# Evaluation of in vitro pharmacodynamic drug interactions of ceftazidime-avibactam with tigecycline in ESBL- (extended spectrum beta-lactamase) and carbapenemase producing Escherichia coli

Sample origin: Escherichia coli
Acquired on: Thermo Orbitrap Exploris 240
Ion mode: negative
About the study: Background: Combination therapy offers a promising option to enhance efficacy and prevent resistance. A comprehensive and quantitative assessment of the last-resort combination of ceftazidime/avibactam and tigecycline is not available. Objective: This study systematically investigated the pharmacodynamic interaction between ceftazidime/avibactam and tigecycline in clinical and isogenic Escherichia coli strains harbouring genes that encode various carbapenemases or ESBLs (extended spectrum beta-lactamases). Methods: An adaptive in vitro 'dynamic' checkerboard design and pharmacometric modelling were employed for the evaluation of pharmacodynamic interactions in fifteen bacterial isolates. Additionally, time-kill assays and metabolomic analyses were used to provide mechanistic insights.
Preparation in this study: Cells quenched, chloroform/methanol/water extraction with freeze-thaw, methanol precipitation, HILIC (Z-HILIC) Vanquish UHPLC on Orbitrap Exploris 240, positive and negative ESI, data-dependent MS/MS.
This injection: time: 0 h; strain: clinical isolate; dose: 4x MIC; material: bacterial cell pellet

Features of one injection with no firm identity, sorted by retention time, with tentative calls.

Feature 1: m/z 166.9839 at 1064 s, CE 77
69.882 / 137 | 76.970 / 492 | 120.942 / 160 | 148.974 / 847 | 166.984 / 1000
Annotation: Likely inorganic or metal-containing ion.

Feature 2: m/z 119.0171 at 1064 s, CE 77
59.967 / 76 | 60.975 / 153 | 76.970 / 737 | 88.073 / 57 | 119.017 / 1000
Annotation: Best ion formula, uncertain: C4H7O2S-. Class: Sulfonyls.
Annotated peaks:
- 60.975 CHOS- loss of C3H6O
- 76.970 CHO2S- loss of C3H6
- 119.017 C4H7O2S- precursor

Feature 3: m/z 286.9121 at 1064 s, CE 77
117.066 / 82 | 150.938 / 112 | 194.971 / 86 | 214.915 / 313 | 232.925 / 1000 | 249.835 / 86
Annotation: Likely inorganic or metal-containing ion. This scan alone may not settle the call.

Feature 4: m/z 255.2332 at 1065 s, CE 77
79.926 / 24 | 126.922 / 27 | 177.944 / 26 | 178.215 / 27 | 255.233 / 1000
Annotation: Ion formula C16H31O2-; adduct and structure open.

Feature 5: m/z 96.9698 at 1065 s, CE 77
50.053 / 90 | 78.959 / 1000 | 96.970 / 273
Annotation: Best ion formula, uncertain: CH2ClO3-. This scan alone may not settle the call.
Possible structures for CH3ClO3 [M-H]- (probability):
- chloromethanetriol, OC(O)(O)Cl: 0.30
- none of these: 0.70
Annotated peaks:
- 78.959 CClO2- loss of H2O
- 96.970 CH2ClO3- precursor

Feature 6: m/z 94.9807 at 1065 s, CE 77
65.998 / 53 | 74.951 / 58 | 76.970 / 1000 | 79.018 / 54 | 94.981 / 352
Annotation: Likely formula CH4O3S ([M-H]-, ion CH3O3S-). This scan alone may not settle the call.
Possible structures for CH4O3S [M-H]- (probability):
- Methanesulfonic acid, CS(=O)(=O)O: 0.29
- C=S(=O)(O)O: 0.05
- none of these: 0.66
Annotated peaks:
- 76.970 CHO2S- loss of H2O
- 94.981 CH3O3S- precursor

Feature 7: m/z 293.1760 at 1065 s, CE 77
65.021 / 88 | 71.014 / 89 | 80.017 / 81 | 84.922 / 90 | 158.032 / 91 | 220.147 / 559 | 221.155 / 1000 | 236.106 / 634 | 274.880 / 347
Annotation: Formula candidates: C17H25O4- (score 0.90, explains 62%). If C17H25O4-: fragment formulas: 221.155 C14H21O2-, 71.014 C3H3O2-. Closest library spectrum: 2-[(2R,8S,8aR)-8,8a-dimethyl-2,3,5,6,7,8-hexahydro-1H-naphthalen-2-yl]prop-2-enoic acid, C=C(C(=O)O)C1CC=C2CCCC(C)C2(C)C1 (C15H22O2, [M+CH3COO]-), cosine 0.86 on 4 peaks; too weak to name it.

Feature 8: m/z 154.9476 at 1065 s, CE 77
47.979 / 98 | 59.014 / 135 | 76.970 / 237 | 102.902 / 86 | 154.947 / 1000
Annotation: Likely inorganic or metal-containing ion. The spectrum may be mixed.

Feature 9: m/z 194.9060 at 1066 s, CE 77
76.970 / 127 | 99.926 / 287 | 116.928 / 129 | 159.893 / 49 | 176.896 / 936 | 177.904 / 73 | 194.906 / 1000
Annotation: Likely inorganic or metal-containing ion.

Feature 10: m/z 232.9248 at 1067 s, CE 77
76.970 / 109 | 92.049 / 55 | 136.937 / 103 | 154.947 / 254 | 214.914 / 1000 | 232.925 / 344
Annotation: Likely inorganic or metal-containing ion.

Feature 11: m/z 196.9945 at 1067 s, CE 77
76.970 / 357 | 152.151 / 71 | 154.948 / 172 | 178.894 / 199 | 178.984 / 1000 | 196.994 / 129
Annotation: Likely inorganic or metal-containing ion.

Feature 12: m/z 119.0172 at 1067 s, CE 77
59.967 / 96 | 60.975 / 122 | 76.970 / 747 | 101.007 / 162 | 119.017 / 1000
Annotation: Best ion formula, uncertain: C4H7O2S-. Class: Sulfonyls.
Annotated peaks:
- 60.975 CHOS- loss of C3H6O
- 76.970 CHO2S- loss of C3H6
- 101.007 C4H5OS- loss of H2O
- 119.017 C4H7O2S- precursor

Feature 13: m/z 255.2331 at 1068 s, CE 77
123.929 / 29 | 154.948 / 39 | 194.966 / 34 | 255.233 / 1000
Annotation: Ion formula C16H31O2-; adduct and structure open.

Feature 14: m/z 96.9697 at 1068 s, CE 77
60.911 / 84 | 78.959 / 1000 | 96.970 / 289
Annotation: Best ion formula, uncertain: CH2ClO3-. This scan alone may not settle the call.
Possible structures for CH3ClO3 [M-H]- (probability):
- chloromethanetriol, OC(O)(O)Cl: 0.22
- none of these: 0.78
Annotated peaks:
- 78.959 CClO2- loss of H2O
- 96.970 CH2ClO3- precursor

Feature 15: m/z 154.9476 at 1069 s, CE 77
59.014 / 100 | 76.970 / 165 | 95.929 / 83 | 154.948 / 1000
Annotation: Ion formula C2H3O4S2-; adduct and structure open. This scan alone may not settle the call. The spectrum may be mixed.
Annotated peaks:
- 59.014 C2H3O2- loss of O2S2
- 76.970 CHO2S- loss of CH2O2S
- 154.948 C2H3O4S2- precursor

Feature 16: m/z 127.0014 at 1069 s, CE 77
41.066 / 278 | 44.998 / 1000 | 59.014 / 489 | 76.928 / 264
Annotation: Probably not a sample metabolite as such: salt cluster ion, C3H4O4Na-. This scan alone may not settle the call.

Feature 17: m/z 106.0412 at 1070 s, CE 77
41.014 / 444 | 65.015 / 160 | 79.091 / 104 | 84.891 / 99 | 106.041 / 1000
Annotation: Likely formula C5H5N3 ([M-H]-, ion C5H4N3-).
Annotated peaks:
- 65.015 C3HN2- loss of C2H3N
- 106.041 C5H4N3- precursor

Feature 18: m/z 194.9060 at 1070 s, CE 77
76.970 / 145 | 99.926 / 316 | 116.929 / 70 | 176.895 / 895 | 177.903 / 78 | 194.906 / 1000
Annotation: Likely inorganic or metal-containing ion.

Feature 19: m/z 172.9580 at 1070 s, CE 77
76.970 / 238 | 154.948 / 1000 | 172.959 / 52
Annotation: Best ion formula, uncertain: C2H5O5S2-. This scan alone may not settle the call.
Annotated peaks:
- 76.970 CHO2S- loss of CH4O3S
- 154.948 C2H3O4S2- loss of H2O
- 172.959 C2H5O5S2- precursor

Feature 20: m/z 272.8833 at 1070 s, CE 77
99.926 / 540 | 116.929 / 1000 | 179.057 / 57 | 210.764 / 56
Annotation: Likely inorganic or metal-containing ion.

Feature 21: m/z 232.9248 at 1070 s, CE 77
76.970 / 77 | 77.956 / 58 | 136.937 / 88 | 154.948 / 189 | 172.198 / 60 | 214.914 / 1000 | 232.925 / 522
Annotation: Likely inorganic or metal-containing ion.

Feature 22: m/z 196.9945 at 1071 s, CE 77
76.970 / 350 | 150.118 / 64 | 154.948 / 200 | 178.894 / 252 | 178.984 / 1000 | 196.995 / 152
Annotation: Likely inorganic or metal-containing ion.

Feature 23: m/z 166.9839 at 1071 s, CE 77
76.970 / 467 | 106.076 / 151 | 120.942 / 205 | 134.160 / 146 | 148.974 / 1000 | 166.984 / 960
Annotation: Likely inorganic or metal-containing ion.

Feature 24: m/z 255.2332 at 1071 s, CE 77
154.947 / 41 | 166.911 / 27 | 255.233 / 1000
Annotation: Ion formula C16H31O2-; adduct and structure open. This scan alone may not settle the call.

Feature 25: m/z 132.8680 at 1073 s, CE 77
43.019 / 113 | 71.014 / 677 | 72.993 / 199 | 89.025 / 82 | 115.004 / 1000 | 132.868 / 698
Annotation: Unassigned. The spectrum may be mixed.

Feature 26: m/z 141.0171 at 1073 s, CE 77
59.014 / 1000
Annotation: Best ion formula, uncertain: C4H6NaO4-. Another ion of the same compound would help confirm this.
Annotated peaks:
- 59.014 C2H3O2- loss of C2H3NaO2

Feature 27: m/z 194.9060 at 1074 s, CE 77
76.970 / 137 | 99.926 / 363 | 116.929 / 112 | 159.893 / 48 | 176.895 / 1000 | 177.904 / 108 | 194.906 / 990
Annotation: Likely inorganic or metal-containing ion.

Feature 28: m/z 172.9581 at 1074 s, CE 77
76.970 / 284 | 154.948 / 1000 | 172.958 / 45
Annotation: Best ion formula, uncertain: C2H5O5S2-. This scan alone may not settle the call.
Annotated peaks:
- 76.970 CHO2S- loss of CH4O3S
- 154.948 C2H3O4S2- loss of H2O
- 172.958 C2H5O5S2- precursor

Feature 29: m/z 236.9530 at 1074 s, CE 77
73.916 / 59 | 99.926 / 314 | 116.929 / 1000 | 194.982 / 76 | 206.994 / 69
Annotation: Likely inorganic or metal-containing ion. This scan alone may not settle the call.

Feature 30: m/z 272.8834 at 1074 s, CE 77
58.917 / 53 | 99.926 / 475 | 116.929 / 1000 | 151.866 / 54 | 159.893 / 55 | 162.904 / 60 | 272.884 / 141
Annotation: Likely inorganic or metal-containing ion. This scan alone may not settle the call.

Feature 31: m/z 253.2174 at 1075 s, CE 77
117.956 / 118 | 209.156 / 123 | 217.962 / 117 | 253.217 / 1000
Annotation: Likely formula C16H30O2 ([M-H]-, ion C16H29O2-).

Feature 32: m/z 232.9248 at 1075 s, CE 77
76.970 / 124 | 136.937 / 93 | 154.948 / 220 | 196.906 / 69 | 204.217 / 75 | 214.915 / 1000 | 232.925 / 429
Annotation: Likely inorganic or metal-containing ion.

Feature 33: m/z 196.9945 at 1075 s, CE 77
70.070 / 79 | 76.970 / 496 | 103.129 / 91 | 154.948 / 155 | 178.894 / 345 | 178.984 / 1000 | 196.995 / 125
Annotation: Likely inorganic or metal-containing ion.

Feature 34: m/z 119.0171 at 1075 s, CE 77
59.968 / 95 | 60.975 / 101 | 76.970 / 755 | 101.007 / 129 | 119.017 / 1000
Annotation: Best ion formula, uncertain: C4H7O2S-. Class: Sulfonyls.
Annotated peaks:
- 60.975 CHOS- loss of C3H6O
- 76.970 CHO2S- loss of C3H6
- 101.007 C4H5OS- loss of H2O
- 119.017 C4H7O2S- precursor
